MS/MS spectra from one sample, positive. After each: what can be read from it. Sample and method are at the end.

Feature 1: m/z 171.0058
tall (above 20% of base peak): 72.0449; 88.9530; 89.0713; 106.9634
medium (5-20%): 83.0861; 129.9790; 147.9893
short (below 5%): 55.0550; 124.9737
Unassigned. Retention time: 6.6 min.

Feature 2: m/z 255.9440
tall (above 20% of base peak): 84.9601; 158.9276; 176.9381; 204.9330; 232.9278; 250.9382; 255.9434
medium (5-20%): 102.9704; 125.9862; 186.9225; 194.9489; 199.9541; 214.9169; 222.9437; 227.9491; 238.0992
Reads as inorganic or metal-containing ion. Retention time: 6.6 min.

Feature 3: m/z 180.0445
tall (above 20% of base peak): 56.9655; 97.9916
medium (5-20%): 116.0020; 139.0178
Likely calcium adduct ion: CaC6H10N3O+. Retention time: 6.6 min.

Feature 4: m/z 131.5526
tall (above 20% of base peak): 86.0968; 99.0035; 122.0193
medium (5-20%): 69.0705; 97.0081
Unknown. Retention time: 6.7 min.

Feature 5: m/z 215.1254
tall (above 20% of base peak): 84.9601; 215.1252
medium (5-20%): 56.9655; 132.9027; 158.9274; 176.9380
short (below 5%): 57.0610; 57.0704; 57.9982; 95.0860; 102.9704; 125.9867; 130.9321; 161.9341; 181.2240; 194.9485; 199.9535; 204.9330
Reads as inorganic or metal-containing ion. Retention time: 6.7 min.

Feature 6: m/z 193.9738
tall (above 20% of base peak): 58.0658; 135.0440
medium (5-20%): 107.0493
Unassigned. Retention time: 6.7 min.

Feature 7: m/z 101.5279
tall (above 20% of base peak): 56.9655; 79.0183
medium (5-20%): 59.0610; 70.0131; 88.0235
No annotation. Retention time: 6.7 min.

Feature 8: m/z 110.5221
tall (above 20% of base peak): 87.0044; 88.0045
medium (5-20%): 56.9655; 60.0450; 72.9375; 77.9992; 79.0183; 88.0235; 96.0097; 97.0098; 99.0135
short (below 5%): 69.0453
Unassigned. Retention time: 6.7 min.

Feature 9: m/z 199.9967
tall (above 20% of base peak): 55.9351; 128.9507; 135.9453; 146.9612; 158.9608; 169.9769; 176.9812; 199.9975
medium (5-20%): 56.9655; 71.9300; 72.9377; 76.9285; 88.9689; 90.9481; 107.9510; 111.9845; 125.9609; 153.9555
Reads as inorganic or metal-containing ion. Retention time: 6.7 min.

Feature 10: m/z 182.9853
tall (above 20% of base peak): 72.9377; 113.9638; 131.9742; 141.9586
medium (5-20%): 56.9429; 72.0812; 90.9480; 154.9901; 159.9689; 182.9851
Reads as inorganic or metal-containing ion. Retention time: 6.7 min.

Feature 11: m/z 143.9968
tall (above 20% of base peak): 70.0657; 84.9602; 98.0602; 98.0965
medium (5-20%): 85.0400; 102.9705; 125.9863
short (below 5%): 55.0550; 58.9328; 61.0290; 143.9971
No confident match or formula. Retention time: 6.8 min.

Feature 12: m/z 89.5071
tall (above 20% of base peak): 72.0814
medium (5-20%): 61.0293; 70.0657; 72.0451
Unassigned. Retention time: 6.8 min.

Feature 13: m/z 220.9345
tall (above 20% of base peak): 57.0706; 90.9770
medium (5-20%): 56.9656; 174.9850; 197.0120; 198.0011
Reads as inorganic or metal-containing ion. This scan alone may not settle the call. Retention time: 6.8 min.

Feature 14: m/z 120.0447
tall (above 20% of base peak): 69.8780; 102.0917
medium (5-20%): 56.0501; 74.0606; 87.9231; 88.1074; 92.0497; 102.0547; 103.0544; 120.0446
Tentative composition C7H6NO+. This spectrum alone may not be enough to confirm it. Retention time: 6.8 min.

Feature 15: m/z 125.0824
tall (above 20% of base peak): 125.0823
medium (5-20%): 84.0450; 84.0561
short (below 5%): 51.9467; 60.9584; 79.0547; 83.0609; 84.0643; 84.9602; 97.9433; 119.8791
Low-mass fragments fit 84.0450 C4H6NO+, 83.0609 C4H7N2+. Retention time: 6.9 min.

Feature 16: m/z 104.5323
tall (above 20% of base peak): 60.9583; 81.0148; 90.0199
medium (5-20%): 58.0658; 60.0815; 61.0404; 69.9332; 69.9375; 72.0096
Unassigned. Retention time: 6.9 min.

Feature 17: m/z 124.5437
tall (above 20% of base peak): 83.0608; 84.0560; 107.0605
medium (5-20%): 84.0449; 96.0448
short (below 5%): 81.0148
Unknown. Retention time: 6.9 min.

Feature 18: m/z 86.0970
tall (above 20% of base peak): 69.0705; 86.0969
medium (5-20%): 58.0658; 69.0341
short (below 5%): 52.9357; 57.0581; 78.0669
Mass differences fit NH3 to 69.0705, C2H4 to 58.0658. Low-mass fragments fit 69.0705 C5H9+, 58.0658 C3H8N+. Retention time: 6.9 min.

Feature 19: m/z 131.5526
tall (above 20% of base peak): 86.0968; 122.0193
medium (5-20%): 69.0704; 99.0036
Unknown. Retention time: 6.9 min.

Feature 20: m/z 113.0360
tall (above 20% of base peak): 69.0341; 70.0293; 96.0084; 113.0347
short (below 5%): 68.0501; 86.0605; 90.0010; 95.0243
[M+H]+ of C4H4N2O2; best candidate, uncertain: Uracil, O=c1cc[nH]c(=O)[nH]1. Retention time: 6.9 min.
Peak assignments: 70.0293 C3H4NO+ loss of HNCO; 95.0243 C4H3N2O+ loss of H2O; 96.0084 C4H2NO2+ loss of NH3; 113.0347 C4H5N2O2+ (precursor)
Candidates for C4H4N2O2 [M+H]+, with the chance of each: Uracil, O=c1cc[nH]c(=O)[nH]1: 52%; not listed: 48%

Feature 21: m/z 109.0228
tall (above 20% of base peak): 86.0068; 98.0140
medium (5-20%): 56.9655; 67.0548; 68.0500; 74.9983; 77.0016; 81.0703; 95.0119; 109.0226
No annotation. Retention time: 6.9 min.

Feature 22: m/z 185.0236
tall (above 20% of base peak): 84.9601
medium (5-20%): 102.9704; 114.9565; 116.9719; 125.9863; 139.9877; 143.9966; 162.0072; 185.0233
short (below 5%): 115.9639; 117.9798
Likely calcium adduct ion: CaC5H9N2O3+. Retention time: 6.9 min.

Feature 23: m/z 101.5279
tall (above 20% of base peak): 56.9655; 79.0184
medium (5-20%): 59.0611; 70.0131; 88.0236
No annotation. Retention time: 6.9 min.

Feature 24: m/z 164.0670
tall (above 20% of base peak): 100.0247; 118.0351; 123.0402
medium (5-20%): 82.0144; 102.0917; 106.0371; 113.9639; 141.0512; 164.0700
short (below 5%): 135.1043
Likely magnesium adduct ion: MgC6H10N3O+. Retention time: 7.0 min.

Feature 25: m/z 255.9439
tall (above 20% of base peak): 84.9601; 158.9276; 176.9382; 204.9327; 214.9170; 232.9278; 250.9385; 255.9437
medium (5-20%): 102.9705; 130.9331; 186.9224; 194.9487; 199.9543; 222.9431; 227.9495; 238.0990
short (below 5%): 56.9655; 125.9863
Reads as inorganic or metal-containing ion. Retention time: 7.0 min.

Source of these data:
Mass spectrometer: Q Exactive Plus
Method: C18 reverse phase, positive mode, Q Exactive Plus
State: OK
Setting: city: Binger
Material: backyard soil
Extract: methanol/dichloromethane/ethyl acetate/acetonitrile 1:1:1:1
Dataset: Universtiy of Oklahoma USA soils 2019
